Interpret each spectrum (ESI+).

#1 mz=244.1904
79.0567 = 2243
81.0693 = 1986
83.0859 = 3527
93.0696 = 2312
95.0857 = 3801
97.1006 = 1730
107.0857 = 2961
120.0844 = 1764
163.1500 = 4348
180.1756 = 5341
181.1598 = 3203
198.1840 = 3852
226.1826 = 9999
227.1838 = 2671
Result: Likely formula C13H25NO3 ([M+H]+, ion C13H26NO3+). Retention time: 466 s.

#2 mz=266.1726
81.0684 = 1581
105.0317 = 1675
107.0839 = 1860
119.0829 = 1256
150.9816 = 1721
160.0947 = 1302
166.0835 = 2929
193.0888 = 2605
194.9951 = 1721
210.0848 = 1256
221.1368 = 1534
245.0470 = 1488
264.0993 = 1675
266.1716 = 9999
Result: Composition C13H25NNaO3+; not identified further. This ion alone may not settle the call. Retention time: 469 s.

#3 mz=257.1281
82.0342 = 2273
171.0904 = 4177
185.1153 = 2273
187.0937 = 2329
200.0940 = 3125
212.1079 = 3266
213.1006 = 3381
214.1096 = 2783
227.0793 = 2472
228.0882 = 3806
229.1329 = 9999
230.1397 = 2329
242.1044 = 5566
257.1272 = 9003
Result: Best ion formula, uncertain: C15H17N2O2+. Retention time: 470 s.

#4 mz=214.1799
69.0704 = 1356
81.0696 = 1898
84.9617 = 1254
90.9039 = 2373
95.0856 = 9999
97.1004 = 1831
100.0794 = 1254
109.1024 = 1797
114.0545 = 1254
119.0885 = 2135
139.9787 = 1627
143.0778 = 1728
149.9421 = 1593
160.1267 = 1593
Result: Composition C12H24NO2+; not identified further. Retention time: 472 s.

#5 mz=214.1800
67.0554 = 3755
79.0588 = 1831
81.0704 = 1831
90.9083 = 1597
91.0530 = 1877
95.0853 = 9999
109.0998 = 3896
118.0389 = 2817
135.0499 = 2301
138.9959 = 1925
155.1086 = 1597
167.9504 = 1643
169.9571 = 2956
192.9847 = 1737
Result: Composition C12H24NO2+; not identified further. Some main peaks are unassigned, so the spectrum may be mixed. Retention time: 473 s.

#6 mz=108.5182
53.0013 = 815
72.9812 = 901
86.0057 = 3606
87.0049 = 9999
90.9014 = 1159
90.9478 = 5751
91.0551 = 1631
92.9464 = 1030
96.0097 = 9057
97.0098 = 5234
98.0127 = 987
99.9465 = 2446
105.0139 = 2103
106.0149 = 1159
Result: Not annotated. Retention time: 473 s.

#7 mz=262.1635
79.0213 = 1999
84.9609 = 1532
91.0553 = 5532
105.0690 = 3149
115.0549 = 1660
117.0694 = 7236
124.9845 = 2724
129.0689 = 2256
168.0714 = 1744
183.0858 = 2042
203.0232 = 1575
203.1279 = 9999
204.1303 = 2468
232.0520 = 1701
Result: Small ions: 117.0694 C9H9+, 115.0549 C9H7+, 105.0690 C8H9+. Retention time: 475 s.

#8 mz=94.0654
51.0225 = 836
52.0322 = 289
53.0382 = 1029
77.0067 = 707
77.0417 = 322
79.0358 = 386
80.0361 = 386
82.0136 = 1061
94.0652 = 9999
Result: Best ion formula, uncertain: C6H8N+. Retention time: 476 s.

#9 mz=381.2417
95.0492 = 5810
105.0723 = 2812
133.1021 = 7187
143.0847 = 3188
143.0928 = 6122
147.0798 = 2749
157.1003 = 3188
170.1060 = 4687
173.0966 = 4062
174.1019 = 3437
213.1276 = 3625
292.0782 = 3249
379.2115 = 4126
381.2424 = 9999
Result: Best ion formula, uncertain: C25H33O3+. Some main peaks are unassigned, so the spectrum may be mixed. Retention time: 476 s.

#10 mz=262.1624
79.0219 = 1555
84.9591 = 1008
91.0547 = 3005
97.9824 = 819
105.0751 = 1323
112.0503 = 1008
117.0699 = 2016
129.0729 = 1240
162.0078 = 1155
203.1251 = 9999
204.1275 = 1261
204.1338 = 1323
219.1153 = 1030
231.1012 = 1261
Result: Small ions: 117.0699 C9H9+, 112.0503 C4H6N3O+, 91.0547 C7H7+. Possible markers: 91.0547 (benzyl or tropylium). Retention time: 477 s.

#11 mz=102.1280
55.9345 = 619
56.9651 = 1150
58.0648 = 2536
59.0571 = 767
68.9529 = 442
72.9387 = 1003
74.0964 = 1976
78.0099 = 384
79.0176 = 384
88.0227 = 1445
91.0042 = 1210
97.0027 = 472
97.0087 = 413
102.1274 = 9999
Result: Composition C6H16N+; not identified further. This scan alone may not settle the call. Retention time: 478 s.

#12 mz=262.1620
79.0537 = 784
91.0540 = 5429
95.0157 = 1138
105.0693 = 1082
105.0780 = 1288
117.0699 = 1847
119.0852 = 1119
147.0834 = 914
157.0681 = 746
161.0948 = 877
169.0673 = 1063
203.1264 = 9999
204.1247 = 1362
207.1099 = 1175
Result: Small ions: 119.0852 C9H11+, 117.0699 C9H9+, 105.0693 C8H9+, 91.0540 C7H7+, 79.0537 C6H7+. Possible markers: 91.0540 (benzyl or tropylium). Retention time: 479 s.

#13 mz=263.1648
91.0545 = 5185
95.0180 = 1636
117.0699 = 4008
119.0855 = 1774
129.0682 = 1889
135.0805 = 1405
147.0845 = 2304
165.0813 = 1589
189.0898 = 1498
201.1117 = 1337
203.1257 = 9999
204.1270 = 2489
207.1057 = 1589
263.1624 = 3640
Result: Composition C16H23O3+; not identified further. This scan alone may not settle the call. Some main peaks are unassigned, so the spectrum may be mixed. Retention time: 480 s.

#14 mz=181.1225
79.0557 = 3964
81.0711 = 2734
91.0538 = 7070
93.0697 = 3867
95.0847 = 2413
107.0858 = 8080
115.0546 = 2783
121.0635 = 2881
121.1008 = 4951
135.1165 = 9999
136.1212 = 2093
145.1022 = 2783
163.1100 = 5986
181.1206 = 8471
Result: Mass differences fit 2 H2O to 145.1022, CH2O2 to 135.1165, C2H4O2 to 121.1008. Tentative formulas, best first: C11H17O2+ 0.89. Under C11H17O2+: fragments: 135.1165 C10H15+, 121.1008 C9H13+, 115.0546 C9H7+, 107.0858 C8H11+, 95.0847 C7H11+, 93.0697 C7H9+, 91.0538 C7H7+. Retention time: 481 s.

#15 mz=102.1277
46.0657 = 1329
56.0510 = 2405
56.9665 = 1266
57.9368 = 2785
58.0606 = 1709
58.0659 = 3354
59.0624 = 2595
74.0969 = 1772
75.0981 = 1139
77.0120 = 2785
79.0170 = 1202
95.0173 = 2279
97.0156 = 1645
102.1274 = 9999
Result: Likely formula C6H15N ([M+H]+, ion C6H16N+). Some main peaks are unassigned, so the spectrum may be mixed. Retention time: 481 s.

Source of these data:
Source: Dictyotales
Instrument: UHPLC-ESI-MS qTof
Preparation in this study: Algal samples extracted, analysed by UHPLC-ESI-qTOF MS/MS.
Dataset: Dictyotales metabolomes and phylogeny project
